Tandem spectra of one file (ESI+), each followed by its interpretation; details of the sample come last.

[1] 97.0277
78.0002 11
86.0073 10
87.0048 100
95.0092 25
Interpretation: Tentative composition C5H5O2+. A better scan would help confirm this. Retention time: 891 s.

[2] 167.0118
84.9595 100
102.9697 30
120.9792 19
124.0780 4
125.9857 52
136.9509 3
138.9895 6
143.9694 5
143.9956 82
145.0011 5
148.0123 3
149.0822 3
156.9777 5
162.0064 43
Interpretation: Reads as inorganic or metal-containing ion. Retention time: 891 s.

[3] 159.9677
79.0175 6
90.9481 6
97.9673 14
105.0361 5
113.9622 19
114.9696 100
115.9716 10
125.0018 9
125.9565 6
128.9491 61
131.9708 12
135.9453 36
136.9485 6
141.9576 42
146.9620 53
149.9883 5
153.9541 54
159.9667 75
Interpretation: Reads as inorganic or metal-containing ion. Retention time: 892 s.

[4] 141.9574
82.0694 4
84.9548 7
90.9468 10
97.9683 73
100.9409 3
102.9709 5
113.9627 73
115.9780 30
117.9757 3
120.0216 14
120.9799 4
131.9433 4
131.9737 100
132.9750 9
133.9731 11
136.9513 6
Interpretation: Reads as inorganic or metal-containing ion. Retention time: 892 s.

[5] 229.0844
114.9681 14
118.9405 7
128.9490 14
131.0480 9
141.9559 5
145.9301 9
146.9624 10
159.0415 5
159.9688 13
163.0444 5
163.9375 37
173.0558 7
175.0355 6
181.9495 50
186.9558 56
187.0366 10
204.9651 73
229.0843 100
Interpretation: The ion is C14H13O3+. A better scan would help confirm this. Some main peaks are unassigned, so the spectrum may be mixed. Retention time: 892 s.

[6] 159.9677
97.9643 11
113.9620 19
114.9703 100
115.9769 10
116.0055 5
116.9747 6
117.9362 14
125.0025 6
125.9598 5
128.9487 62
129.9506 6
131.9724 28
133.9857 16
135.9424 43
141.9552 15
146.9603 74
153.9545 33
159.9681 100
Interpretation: Reads as inorganic or metal-containing ion. Retention time: 893 s.

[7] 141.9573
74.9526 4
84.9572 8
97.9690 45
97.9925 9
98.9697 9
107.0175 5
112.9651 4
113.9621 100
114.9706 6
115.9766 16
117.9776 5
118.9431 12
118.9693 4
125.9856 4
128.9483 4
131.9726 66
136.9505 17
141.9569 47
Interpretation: Reads as inorganic or metal-containing ion. Retention time: 893 s.

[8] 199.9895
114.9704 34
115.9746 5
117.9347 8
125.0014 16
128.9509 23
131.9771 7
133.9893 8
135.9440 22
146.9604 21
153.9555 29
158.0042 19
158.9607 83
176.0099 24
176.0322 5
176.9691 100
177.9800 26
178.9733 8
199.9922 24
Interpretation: Reads as inorganic or metal-containing ion. Retention time: 893 s.

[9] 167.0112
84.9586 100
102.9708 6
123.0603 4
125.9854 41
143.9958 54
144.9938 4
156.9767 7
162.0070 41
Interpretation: Reads as inorganic or metal-containing ion. Retention time: 894 s.

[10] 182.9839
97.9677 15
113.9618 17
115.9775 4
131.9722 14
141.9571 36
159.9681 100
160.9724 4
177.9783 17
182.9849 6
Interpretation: Reads as inorganic or metal-containing ion. Retention time: 894 s.

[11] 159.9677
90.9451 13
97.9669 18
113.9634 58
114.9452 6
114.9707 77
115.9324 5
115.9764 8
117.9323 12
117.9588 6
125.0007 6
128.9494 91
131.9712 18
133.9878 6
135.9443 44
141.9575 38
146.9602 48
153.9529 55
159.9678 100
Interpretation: Reads as inorganic or metal-containing ion. Retention time: 894 s.

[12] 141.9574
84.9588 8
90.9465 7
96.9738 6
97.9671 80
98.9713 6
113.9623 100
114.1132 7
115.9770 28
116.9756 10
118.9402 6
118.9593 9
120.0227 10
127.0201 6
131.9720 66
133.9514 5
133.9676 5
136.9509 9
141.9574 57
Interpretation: Reads as inorganic or metal-containing ion. Retention time: 894 s.

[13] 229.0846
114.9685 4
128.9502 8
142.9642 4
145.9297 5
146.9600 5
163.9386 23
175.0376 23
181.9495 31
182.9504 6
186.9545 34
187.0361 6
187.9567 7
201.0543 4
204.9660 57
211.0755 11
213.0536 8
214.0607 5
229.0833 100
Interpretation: Likely formula C14H12O3 ([M+H]+, ion C14H13O3+). Some main peaks are unassigned, so the spectrum may be mixed. Retention time: 896 s.

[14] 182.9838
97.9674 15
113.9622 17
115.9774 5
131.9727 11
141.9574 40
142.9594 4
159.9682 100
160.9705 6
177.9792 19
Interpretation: Reads as inorganic or metal-containing ion. Retention time: 896 s.

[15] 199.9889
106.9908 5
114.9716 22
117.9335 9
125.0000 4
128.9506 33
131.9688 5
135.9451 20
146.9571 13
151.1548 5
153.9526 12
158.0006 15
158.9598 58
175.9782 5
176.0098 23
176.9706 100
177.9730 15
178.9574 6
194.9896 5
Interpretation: Reads as inorganic or metal-containing ion. Retention time: 897 s.

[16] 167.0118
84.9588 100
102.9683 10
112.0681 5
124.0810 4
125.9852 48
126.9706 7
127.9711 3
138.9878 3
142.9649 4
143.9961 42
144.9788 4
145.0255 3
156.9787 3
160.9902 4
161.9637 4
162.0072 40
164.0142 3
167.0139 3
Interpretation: Reads as inorganic or metal-containing ion. Retention time: 897 s.

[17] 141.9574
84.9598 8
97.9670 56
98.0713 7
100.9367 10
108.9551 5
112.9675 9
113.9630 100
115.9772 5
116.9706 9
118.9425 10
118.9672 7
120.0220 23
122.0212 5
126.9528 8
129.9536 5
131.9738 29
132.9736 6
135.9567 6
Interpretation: Reads as inorganic or metal-containing ion. Retention time: 897 s.

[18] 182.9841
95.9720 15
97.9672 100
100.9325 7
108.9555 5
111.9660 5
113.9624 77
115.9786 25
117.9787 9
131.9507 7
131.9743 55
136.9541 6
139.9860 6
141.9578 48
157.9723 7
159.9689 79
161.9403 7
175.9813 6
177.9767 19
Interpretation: Reads as inorganic or metal-containing ion. Retention time: 898 s.

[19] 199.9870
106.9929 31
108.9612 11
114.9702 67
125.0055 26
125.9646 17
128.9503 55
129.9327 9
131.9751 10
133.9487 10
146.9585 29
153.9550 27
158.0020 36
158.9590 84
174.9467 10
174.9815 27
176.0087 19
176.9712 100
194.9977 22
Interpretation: Reads as inorganic or metal-containing ion. Retention time: 899 s.

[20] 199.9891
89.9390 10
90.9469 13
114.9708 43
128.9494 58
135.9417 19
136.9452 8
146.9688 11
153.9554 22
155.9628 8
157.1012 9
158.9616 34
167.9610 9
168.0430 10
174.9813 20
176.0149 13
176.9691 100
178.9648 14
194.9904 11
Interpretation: Reads as inorganic or metal-containing ion. A better scan would help confirm this. Retention time: 901 s.

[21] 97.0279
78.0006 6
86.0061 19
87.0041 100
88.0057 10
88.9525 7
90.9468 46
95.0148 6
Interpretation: Tentative composition C5H5O2+. A better scan would help confirm this. Some main peaks are unassigned, so the spectrum may be mixed. Retention time: 901 s.

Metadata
Organism: Citrus sinensis
Mass spectrometer: maXis 4G
Preparation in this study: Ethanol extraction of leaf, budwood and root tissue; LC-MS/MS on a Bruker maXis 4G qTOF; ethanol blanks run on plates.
Sample metadata: setting: orchard grove; strain: Valencia scion; disease rating: 3; extract: ethanol; material: Budwood; genotype: rootstock Swingle
Study: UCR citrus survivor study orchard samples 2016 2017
